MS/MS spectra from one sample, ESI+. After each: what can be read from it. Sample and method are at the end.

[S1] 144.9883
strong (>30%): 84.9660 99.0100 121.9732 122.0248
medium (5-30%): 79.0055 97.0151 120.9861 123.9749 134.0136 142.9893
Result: Reads as inorganic or metal-containing ion. Eluted at 6.5 min.

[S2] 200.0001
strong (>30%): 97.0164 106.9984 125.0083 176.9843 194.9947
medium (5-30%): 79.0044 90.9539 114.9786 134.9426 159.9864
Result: Reads as inorganic or metal-containing ion. A better scan would help confirm this. Eluted at 6.6 min.

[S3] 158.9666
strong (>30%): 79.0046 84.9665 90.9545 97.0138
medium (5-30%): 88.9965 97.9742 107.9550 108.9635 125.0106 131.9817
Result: Reads as inorganic or metal-containing ion. A better scan would help confirm this. Eluted at 6.7 min.

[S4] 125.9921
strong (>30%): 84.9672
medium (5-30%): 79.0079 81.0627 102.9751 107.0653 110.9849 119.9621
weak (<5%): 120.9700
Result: Reads as inorganic or metal-containing ion. Eluted at 6.8 min.

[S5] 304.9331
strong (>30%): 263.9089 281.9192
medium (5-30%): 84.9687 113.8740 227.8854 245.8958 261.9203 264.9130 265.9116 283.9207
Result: Reads as inorganic or metal-containing ion. A better scan would help confirm this. Eluted at 6.9 min.

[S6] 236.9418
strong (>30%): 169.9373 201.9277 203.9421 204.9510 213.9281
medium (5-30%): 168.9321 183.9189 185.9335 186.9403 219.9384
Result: Reads as inorganic or metal-containing ion. Eluted at 6.9 min.

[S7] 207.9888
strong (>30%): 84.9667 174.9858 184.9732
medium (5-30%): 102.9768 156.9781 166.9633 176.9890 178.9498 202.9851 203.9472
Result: Reads as inorganic or metal-containing ion. Eluted at 6.9 min.

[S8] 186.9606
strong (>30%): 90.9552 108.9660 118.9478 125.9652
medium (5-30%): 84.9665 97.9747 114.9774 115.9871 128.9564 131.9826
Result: Reads as inorganic or metal-containing ion. A better scan would help confirm this. Eluted at 7.0 min.

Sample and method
Acquired on: impact
This injection: method: aqueous extract, LC-MS positive; run type: pooled QC
Dataset: Leishmania major ear infection Apr 2017
